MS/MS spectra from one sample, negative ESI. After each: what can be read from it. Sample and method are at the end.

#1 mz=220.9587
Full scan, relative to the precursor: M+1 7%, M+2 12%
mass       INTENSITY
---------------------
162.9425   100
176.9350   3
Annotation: Best ion formula, uncertain: C8H5Cl2O3-. The selected precursor is its M+2 isotope peak. Retention 27.8 min. CE 35.

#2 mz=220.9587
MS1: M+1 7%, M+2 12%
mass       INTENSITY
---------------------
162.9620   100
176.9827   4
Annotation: Ion formula C8H5Cl2O3-; adduct and structure open. The selected precursor is its M+2 isotope peak. Retention 27.7 min. CE 35.

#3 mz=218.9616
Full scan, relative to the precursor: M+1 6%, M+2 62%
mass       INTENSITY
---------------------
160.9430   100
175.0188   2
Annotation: Best ion formula, uncertain: C8H5Cl2O3-. This scan alone may not settle the call. Some main peaks are unassigned, so the spectrum may be mixed. Retention 27.8 min. CE 35.

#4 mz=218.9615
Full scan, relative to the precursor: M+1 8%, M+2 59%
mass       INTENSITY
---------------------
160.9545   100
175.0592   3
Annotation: [M-H]- of C8H6Cl2O3, probably 2,4-Dichlorophenoxyacetic acid, O=C(O)COc1ccc(Cl)cc1Cl. Some main peaks are unassigned, so the spectrum may be mixed. Retention 27.7 min. CE 35.

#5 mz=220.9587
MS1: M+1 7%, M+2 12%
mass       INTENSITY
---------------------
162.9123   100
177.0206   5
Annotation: Ion formula C8H5Cl2O3-; adduct and structure open. The selected precursor is its M+2 isotope peak. Retention 27.9 min. CE 35.

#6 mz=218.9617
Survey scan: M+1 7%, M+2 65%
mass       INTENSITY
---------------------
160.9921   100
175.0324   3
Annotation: Ion formula C8H5Cl2O3-; adduct and structure open. This scan alone may not settle the call. Some main peaks are unassigned, so the spectrum may be mixed. Retention 27.9 min. CE 35.

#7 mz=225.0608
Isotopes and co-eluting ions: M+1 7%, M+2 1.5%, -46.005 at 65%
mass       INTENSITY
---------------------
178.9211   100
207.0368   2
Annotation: Best ion formula, uncertain: C7H13O8-. This ion alone may not settle the call. Some main peaks are unassigned, so the spectrum may be mixed. Retention 27.7 min. CE 35.

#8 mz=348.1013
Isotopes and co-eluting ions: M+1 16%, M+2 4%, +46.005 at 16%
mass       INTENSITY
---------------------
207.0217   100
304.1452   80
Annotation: Tentatively Ampicillin, CC1(C)SC2C(NC(=O)C(N)c3ccccc3)C(=O)N2C1C(=O)O or a related isomer (C16H19N3O4S, [M-H]-). This scan alone may not settle the call. Confidence 0.68. Retention 27.9 min. CE 35.
Chance of each structure for C16H19N3O4S [M-H]-: 68% Ampicillin, CC1(C)SC2C(NC(=O)C(N)c3ccccc3)C(=O)N2C1C(=O)O | 3% Penicillin T, CC1(C)SC2C(NC(=O)Cc3ccc(N)cc3)C(=O)N2C1C(=O)O | 29% none of these
Fragment ions: m/z 207.0217 C9H7N2O2S-

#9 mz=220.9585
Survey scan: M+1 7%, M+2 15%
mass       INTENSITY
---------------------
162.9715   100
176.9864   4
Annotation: Tentatively 2,4-Dichlorophenoxyacetic acid, O=C(O)COc1ccc(Cl)cc1Cl (C8H6Cl2O3, [M-H]-). The selected precursor is its M+2 isotope peak. Confidence 0.67. Retention 27.8 min. CE 35.

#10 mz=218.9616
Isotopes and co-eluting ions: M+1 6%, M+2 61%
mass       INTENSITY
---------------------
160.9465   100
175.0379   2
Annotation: Ion formula C8H5Cl2O3-; adduct and structure open. This scan alone may not settle the call. Some main peaks are unassigned, so the spectrum may be mixed. Retention 27.9 min. CE 35.

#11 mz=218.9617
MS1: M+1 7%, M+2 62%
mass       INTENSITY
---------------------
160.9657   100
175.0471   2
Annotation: Best ion formula, uncertain: C8H5Cl2O3-. Some main peaks are unassigned, so the spectrum may be mixed. Retention 27.8 min. CE 35.

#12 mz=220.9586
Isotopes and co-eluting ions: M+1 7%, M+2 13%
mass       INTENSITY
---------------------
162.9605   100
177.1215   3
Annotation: Ion formula C8H5Cl2O3-; adduct and structure open. The selected precursor is its M+2 isotope peak. Retention 27.8 min. CE 35.

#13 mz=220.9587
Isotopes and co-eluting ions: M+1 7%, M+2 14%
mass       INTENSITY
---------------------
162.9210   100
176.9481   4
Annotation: Best ion formula, uncertain: C8H5Cl2O3-. The selected precursor is its M+2 isotope peak. Retention 27.8 min. CE 35.

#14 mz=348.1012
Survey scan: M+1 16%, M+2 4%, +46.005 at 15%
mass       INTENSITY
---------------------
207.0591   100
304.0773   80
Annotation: Tentatively Ampicillin, CC1(C)SC2C(NC(=O)C(N)c3ccccc3)C(=O)N2C1C(=O)O or a related isomer (C16H19N3O4S, [M-H]-). This scan alone may not settle the call. Confidence 0.68. Retention 27.9 min. CE 35.
Chance of each structure for C16H19N3O4S [M-H]-: 68% Ampicillin, CC1(C)SC2C(NC(=O)C(N)c3ccccc3)C(=O)N2C1C(=O)O | 3% Penicillin T, CC1(C)SC2C(NC(=O)Cc3ccc(N)cc3)C(=O)N2C1C(=O)O | 29% none of these
Fragment ions: m/z 304.0773 C14H14N3O3S- | m/z 207.0591 C10H11N2OS-

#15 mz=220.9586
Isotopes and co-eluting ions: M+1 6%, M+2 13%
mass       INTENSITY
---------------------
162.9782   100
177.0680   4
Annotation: Best ion formula, uncertain: C8H5Cl2O3-. The selected precursor is its M+2 isotope peak. Retention 27.9 min. CE 35.

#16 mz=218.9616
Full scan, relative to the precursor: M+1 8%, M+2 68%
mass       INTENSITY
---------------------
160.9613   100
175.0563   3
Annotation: Ion formula C8H5Cl2O3-; adduct and structure open. Some main peaks are unassigned, so the spectrum may be mixed. Retention 27.9 min. CE 35.

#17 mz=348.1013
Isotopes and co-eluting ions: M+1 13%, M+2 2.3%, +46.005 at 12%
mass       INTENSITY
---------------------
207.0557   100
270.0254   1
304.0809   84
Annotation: Tentatively Ampicillin, CC1(C)SC2C(NC(=O)C(N)c3ccccc3)C(=O)N2C1C(=O)O or a related isomer (C16H19N3O4S, [M-H]-). Confidence 0.64. Retention 27.9 min. CE 35.
Chance of each structure for C16H19N3O4S [M-H]-: 49% Ampicillin, CC1(C)SC2C(NC(=O)C(N)c3ccccc3)C(=O)N2C1C(=O)O | 5% Penicillin T, CC1(C)SC2C(NC(=O)Cc3ccc(N)cc3)C(=O)N2C1C(=O)O | 46% none of these
Fragment ions: m/z 207.0557 C13H7N2O-

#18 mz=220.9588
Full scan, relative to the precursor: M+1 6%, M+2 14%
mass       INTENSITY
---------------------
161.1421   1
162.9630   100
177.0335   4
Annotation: Ion formula C8H5Cl2O3-; adduct and structure open. The selected precursor is its M+2 isotope peak. Retention 27.9 min. CE 35.

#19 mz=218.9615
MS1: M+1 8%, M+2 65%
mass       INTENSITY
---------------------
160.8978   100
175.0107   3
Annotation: Best ion formula, uncertain: C8H5Cl2O3-. This scan alone may not settle the call. Some main peaks are unassigned, so the spectrum may be mixed. Retention 27.8 min. CE 35.

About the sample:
Listed for the study as a whole: Jatropha curcas, blank sample
Acquired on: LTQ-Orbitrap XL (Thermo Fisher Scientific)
This injection: organism: Jatropha curcas; dev stage: stage 2; tissue: fruit; isolate: KDRI2022_SE15_JC0002
Title: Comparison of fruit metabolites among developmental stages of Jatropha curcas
